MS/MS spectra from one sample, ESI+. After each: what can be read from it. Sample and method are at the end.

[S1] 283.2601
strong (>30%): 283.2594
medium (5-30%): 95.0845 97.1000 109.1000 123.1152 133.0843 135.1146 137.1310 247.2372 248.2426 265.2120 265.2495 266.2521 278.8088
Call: Neutral losses: H2O to 265.2495. RT = 1.8 min

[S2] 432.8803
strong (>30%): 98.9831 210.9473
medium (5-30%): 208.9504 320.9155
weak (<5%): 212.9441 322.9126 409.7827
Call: Likely inorganic or metal-containing ion. RT = 2.1 min

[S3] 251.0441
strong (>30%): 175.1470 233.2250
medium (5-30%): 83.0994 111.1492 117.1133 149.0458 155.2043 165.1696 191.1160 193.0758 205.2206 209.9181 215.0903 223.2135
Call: Likely inorganic or metal-containing ion. This scan alone may not settle the call. RT = 2.3 min

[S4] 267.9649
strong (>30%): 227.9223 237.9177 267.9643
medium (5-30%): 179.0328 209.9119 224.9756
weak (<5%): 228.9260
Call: Likely inorganic or metal-containing ion. RT = 2.5 min

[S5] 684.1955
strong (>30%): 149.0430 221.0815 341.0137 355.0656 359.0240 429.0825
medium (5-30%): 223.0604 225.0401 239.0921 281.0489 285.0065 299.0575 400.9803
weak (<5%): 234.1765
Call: Likely siloxane background ion. RT = 2.6 min

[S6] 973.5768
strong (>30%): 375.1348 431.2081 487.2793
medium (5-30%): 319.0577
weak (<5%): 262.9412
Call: Best ion formula, uncertain: C54H82N2NaO12+. This scan alone may not settle the call. RT = 2.8 min

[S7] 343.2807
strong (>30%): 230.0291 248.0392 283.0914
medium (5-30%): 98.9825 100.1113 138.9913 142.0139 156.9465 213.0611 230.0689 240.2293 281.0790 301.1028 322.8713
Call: Fragments with one fitting formula: 142.0139 C5H4NO4+, 100.1113 C6H14N+. RT = 3.8 min

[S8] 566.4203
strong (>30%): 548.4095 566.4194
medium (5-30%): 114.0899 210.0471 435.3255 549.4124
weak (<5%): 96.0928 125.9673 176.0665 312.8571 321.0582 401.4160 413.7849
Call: Neutral losses: H2O to 548.4095. Candidate ion formulas, none certain: C29H61NO7P+ (score 0.49, explains 64%). RT = 4.0 min

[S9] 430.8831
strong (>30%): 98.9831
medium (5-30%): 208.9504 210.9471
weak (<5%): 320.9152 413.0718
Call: Likely inorganic or metal-containing ion. RT = 4.2 min

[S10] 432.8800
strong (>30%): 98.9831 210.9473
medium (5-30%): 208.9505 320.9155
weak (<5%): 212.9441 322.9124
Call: Likely inorganic or metal-containing ion. RT = 4.2 min

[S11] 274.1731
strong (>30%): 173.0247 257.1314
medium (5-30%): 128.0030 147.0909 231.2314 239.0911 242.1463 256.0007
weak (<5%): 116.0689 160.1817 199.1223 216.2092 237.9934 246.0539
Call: Neutral losses: CH4O to 242.1463. RT = 4.3 min

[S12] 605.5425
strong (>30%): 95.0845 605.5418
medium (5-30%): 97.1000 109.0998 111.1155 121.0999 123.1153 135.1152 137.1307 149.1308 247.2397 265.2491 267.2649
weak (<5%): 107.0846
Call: Fragments with one fitting formula: 107.0846 C8H11+. RT = 5.2 min

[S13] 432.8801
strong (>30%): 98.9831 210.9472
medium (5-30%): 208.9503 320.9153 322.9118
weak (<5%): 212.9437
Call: Likely inorganic or metal-containing ion. RT = 5.4 min

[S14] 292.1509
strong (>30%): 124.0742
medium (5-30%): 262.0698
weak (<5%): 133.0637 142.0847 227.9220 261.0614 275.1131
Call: No confident match or formula. RT = 5.5 min

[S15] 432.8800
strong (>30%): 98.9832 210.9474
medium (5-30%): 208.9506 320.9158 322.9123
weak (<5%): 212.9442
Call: Likely inorganic or metal-containing ion. RT = 6.6 min

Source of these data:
Organism or sample type: Homo sapiens
Mass spectrometer: LTQ Orbitrap Velos
Preparation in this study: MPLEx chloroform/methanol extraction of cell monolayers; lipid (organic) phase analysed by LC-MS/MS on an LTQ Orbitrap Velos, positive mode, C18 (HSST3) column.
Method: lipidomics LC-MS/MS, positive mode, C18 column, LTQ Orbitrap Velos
Strain: Calu-3
Extract: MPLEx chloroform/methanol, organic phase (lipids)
Treatment: mock infection
Time: 48 h
Material: cultured lung cells, lipid extract
Project: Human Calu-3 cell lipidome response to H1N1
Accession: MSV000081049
